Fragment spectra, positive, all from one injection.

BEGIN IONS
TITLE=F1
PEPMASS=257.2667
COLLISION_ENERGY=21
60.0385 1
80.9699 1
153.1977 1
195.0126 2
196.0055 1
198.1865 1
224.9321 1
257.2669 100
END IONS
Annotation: Tentative composition C16H34NO+. What was isolated is the M+1 isotope of that ion. Elutes at 1634 s.

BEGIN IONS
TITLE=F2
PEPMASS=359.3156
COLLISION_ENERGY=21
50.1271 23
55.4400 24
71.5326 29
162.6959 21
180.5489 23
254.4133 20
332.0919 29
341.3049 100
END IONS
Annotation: Ion formula C21H43O4+; adduct and structure open. This scan alone may not settle the call. Some main peaks are unassigned, so the spectrum may be mixed. Elutes at 1635 s.

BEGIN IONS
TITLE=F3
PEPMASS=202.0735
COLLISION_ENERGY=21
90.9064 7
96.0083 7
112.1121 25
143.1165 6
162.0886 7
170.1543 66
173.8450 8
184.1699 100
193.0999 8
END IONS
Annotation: Unknown. Elutes at 1636 s.

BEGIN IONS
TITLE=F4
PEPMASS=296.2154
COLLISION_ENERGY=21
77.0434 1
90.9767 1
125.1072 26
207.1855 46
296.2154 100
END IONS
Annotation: Formula candidates: C16H30N3S+ (score 0.71, explains 79%). Top candidate: [M+H]+ of C16H29N3S. If C16H30N3S+: fragments: 207.1855 C13H23N2+, 125.1072 C7H13N2+. Elutes at 1636 s.

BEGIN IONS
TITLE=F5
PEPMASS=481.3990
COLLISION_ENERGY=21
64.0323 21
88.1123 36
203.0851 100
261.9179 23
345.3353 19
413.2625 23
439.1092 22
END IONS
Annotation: Tentative composition C28H53N2O4+. This ion alone may not settle the call. Elutes at 1638 s.

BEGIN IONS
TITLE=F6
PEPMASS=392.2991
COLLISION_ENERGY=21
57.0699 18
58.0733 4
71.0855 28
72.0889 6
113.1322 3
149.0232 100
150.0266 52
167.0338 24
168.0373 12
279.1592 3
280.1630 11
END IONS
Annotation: No confident match or formula. The spectrum may be mixed. Elutes at 1638 s.

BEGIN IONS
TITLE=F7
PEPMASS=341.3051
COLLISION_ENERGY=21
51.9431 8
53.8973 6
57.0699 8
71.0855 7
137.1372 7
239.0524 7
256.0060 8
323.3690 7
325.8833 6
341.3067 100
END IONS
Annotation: C21H41O3+; most likely C21H40O3 as [M+H]+. No structure assigned. Elutes at 1640 s.

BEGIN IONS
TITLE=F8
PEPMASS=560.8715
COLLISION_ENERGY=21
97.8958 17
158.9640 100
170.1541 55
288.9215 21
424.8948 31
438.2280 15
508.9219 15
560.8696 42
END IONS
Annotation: Reads as inorganic or metal-containing ion. Elutes at 1640 s.

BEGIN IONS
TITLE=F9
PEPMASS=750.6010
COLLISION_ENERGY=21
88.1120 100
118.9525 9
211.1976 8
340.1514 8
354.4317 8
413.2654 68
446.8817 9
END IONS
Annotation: Formula candidates: C41H85NO8P+ (score 0.81, explains 73%). Top candidate: [M+H]+ of C41H84NO8P. If C41H85NO8P+: main product ions: 413.2654 C19H42O7P+, 340.1514 C13H27NO7P+, 118.9525 C2O4P+, 88.1120 C5H14N+. Elutes at 1640 s.

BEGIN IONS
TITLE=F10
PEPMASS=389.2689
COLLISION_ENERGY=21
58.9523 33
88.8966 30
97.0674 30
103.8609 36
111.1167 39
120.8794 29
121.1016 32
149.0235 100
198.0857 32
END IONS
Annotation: Tentative composition C24H37O4+. Elutes at 1641 s.

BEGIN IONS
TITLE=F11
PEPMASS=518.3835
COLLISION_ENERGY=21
76.1021 10
79.9523 11
110.8644 10
113.9726 10
128.1071 100 C7H14NO+
164.9475 13
171.1158 11 C13H15+
171.7860 12
END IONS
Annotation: Tentative composition C31H52NO5+. This scan alone may not settle the call. Elutes at 1641 s.

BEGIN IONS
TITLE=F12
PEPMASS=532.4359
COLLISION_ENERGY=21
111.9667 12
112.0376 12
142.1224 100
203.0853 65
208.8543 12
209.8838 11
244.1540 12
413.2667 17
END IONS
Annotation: Formula candidates: C33H58NO4+ (score 0.74, explains 54%). If C33H58NO4+: peaks explained: 244.1540 C12H22NO4+, 203.0853 C16H11+, 142.1224 C8H16NO+. Elutes at 1642 s.

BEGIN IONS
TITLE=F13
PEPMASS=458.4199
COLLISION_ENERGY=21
88.1119 100 C5H14N+
217.1344 23
329.7686 25
355.1205 22
405.1683 21
END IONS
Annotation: Tentative composition C27H56NO4+. This scan alone may not settle the call. Elutes at 1644 s.

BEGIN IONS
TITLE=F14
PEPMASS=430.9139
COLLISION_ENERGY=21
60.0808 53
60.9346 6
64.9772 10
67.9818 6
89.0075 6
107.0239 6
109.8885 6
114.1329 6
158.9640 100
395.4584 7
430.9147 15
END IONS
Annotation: Reads as inorganic or metal-containing ion. The spectrum may be mixed. Elutes at 1644 s.

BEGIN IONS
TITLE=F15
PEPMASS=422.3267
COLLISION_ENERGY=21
50.9125 14
50.9387 14
71.0856 36 C5H11+
149.0232 100 C8H5O3+
167.0339 25 C8H7O4+
200.2051 15
226.0000 16
241.9739 18
353.9563 16
388.9059 16
391.2850 53 C24H39O4+ (CH5N lost)
422.3262 24 C25H44NO4+ (precursor)
END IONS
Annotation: C25H44NO4+; most likely C25H40O4 as [M+NH4]+. No structure assigned. Class: Benzene and substituted derivatives. Elutes at 1645 s.

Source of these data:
Sample origin: Homo sapiens; human cytomegalovirus
Acquired on: Thermo Orbitrap Exploris 240
Preparation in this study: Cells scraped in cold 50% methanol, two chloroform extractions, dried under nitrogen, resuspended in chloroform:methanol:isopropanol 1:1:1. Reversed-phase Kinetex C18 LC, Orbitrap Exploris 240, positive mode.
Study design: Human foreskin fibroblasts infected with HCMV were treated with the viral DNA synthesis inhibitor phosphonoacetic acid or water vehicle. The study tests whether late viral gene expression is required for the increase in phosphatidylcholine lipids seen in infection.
Method: positive mode, reversed phase C18
Strain: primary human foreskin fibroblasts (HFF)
Material: cultured primary fibroblast cells
Time: 72 hours post infection
Dose: 100 ug/mL
Treatment: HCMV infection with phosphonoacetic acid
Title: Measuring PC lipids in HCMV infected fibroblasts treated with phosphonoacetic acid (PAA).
